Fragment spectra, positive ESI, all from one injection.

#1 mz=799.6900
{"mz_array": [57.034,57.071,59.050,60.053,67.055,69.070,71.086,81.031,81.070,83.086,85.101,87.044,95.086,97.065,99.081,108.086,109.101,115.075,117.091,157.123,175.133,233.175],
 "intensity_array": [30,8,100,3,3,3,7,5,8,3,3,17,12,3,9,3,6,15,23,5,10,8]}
Small ions: 157.123 C9H17O2+, 117.091 C6H13O2+, 115.075 C6H11O2+, 109.101 C8H13+, 99.081 C6H11O+, 95.086 C7H11+, 87.044 C4H7O2+, 81.070 C6H9+, 71.086 C5H11+, 59.050 C3H7O+, 57.071 C4H9+, 57.034 C3H5O+. Eluted at 6.8 min.

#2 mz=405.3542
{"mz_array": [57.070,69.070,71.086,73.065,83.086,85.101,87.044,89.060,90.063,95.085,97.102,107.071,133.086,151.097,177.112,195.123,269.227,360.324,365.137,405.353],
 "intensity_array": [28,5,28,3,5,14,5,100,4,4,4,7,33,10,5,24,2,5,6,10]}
Small ions: 133.086 C6H13O3+, 107.071 C4H11O3+, 89.060 C4H9O2+, 85.101 C6H13+, 83.086 C6H11+, 71.086 C5H11+, 57.070 C4H9+. Eluted at 5.4 min.

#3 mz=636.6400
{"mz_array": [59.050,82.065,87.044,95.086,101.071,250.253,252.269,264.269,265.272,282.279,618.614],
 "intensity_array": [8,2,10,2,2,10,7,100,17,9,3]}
Small ions: 87.044 C4H7O2+, 59.050 C3H7O+. Ranked ion formulas (unconfirmed): C40H82N3O2+ (76% of fragment height). Eluted at 6.7 min.

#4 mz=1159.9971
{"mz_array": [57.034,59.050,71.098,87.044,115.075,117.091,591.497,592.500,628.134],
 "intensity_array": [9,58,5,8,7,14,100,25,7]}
Ion formula probably C70H136NaO10+. Another ion of the same compound would help confirm this. Some main peaks are unassigned, so the spectrum may be mixed. Eluted at 6.8 min.

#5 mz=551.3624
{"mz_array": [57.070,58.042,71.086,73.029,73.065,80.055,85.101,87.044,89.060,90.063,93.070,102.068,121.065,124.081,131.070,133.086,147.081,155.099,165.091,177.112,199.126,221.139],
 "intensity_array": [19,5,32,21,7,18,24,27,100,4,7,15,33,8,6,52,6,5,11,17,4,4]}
Small ions: 133.086 C6H13O3+, 131.070 C6H11O3+, 121.065 C8H9O+, 93.070 C7H9+, 89.060 C4H9O2+, 87.044 C4H7O2+, 85.101 C6H13+, 73.065 C4H9O+, 73.029 C3H5O2+, 71.086 C5H11+, 57.070 C4H9+. Ranked ion formulas (unconfirmed): C28H57O6P2+ (92% of fragment height). Eluted at 4.4 min.

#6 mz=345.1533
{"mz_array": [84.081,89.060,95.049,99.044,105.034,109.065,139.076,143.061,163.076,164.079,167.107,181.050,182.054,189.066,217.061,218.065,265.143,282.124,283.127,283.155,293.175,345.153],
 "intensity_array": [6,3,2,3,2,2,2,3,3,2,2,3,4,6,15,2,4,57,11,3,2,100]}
Small ions: 143.061 C9H7N2+, 99.044 C5H7O2+, 84.081 C5H10N+. Eluted at 2.0 min.

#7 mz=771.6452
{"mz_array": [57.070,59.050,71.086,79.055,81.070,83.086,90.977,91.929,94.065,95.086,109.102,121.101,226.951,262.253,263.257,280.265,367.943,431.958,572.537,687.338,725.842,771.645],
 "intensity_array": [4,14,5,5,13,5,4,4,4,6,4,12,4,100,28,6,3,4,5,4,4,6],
 "ion": ["","C3H7O+","C5H11+","C6H7+","C6H9+","C6H11+","","","C6H8N+","C7H11+","C8H13+","C9H13+","","C18H32N+","","C18H34NO+","","","","","","C44H87N2O8+ (precursor)"]}
C44H87N2O8+; most likely C44H83NO8 as [M+NH4]+. No structure assigned. Estimated probability 0.74. Eluted at 6.9 min.

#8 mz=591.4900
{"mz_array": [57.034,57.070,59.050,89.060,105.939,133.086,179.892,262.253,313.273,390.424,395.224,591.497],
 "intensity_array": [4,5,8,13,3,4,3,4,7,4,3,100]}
Small ions: 133.086 C6H13O3+, 89.060 C4H9O2+, 59.050 C3H7O+, 57.070 C4H9+, 57.034 C3H5O+. Eluted at 6.7 min.

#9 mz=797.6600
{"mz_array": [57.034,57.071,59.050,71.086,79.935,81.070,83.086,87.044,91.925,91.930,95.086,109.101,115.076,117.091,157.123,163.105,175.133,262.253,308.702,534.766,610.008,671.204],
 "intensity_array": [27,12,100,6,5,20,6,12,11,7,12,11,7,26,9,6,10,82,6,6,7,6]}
Small ions: 157.123 C9H17O2+, 117.091 C6H13O2+, 115.076 C6H11O2+, 109.101 C8H13+, 95.086 C7H11+, 87.044 C4H7O2+, 83.086 C6H11+, 81.070 C6H9+, 71.086 C5H11+, 59.050 C3H7O+, 57.071 C4H9+, 57.034 C3H5O+. Eluted at 7.5 min.

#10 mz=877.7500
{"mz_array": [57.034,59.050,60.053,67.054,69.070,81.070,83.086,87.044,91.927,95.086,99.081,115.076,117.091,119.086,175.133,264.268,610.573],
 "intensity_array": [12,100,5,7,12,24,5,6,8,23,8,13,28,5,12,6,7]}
Small ions: 119.086 C9H11+, 117.091 C6H13O2+, 115.076 C6H11O2+, 99.081 C6H11O+, 95.086 C7H11+, 87.044 C4H7O2+, 83.086 C6H11+, 81.070 C6H9+, 69.070 C5H9+, 67.054 C5H7+, 59.050 C3H7O+, 57.034 C3H5O+. Eluted at 6.5 min.

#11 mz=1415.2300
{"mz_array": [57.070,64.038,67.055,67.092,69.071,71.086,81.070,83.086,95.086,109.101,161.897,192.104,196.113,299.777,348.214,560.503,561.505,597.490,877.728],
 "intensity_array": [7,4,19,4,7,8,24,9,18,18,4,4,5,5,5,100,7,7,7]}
Small ions: 109.101 C8H13+, 95.086 C7H11+, 83.086 C6H11+, 81.070 C6H9+, 71.086 C5H11+, 69.071 C5H9+, 67.055 C5H7+, 57.070 C4H9+. Eluted at 7.0 min.

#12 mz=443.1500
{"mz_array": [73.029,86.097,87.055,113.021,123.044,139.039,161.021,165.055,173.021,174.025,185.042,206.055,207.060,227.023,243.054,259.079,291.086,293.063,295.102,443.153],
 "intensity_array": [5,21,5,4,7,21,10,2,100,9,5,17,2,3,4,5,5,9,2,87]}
Small ions: 139.039 C7H7O3+, 123.044 C7H7O2+, 86.097 C5H12N+. Eluted at 1.5 min.

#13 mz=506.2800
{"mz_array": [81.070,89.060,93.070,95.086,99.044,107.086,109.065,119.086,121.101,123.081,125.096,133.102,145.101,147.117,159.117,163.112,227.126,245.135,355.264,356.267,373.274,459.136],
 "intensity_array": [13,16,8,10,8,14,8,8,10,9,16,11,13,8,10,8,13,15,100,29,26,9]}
Ion formula probably C24H44NO8S+. This scan alone may not settle the call. Eluted at 2.8 min.

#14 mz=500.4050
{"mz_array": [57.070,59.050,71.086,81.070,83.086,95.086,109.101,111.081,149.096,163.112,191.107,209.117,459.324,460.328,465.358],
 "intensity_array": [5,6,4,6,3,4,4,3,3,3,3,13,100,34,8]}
Small ions: 81.070 C6H9+, 59.050 C3H7O+. Eluted at 5.6 min.

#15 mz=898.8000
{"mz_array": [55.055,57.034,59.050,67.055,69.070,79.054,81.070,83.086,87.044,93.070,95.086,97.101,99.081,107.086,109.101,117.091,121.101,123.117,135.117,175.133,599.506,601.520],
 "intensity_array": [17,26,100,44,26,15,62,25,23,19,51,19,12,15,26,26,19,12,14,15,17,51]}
Small ions: 135.117 C10H15+, 123.117 C9H15+, 121.101 C9H13+, 117.091 C6H13O2+, 109.101 C8H13+, 107.086 C8H11+, 99.081 C6H11O+, 97.101 C7H13+, 95.086 C7H11+, 93.070 C7H9+, 87.044 C4H7O2+, 83.086 C6H11+, 81.070 C6H9+, 79.054 C6H7+, 69.070 C5H9+, 67.055 C5H7+, 59.050 C3H7O+, 57.034 C3H5O+, 55.055 C4H7+. Eluted at 7.0 min.

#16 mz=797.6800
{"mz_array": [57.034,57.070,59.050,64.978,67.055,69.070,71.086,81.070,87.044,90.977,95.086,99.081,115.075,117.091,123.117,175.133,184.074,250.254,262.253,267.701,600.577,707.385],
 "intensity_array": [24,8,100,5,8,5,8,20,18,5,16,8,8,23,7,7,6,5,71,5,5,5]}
Small ions: 123.117 C9H15+, 117.091 C6H13O2+, 99.081 C6H11O+, 95.086 C7H11+, 87.044 C4H7O2+, 81.070 C6H9+, 71.086 C5H11+, 69.070 C5H9+, 67.055 C5H7+, 59.050 C3H7O+, 57.070 C4H9+, 57.034 C3H5O+. Eluted at 7.6 min.

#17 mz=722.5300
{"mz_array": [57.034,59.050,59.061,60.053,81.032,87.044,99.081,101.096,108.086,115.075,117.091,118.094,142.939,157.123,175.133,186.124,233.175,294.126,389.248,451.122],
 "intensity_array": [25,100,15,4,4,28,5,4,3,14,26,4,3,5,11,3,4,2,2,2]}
Small ions: 117.091 C6H13O2+, 115.075 C6H11O2+, 99.081 C6H11O+, 87.044 C4H7O2+, 59.061 C2H7N2+, 59.050 C3H7O+, 57.034 C3H5O+. Eluted at 7.4 min.

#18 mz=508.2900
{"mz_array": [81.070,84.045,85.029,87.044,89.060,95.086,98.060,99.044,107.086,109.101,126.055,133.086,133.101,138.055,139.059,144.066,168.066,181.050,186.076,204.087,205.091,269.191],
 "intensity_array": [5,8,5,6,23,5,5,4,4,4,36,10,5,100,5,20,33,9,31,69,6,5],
 "ion": ["C6H9+","C4H6NO+","C4H5O2+","C4H7O2+","","C7H11+","C5H8NO+","C5H7O2+","C8H11+","C8H13+","C6H8NO2+","","C10H13+","C7H8NO2+","","C6H10NO3+","C8H10NO3+","C9H9O4+","C8H12NO4+","C8H14NO5+","","C19H25O+"]}
Ion formula probably C27H42NO8+. Estimated probability 0.81. Eluted at 2.5 min.

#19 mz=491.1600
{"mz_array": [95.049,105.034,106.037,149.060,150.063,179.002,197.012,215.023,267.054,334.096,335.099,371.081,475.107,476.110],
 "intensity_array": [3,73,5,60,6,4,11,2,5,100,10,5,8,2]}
Ranked ion formulas (unconfirmed): C22H27N4O7S+ (92% of fragment height). Eluted at 3.9 min.

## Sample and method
Organism or sample type: Homo sapiens
Acquired on: Q Exactive
Sample metadata: material: feces; time: day 6; method: C18 reverse phase, positive ESI, Q Exactive; extract: ethanol-water (9:1)
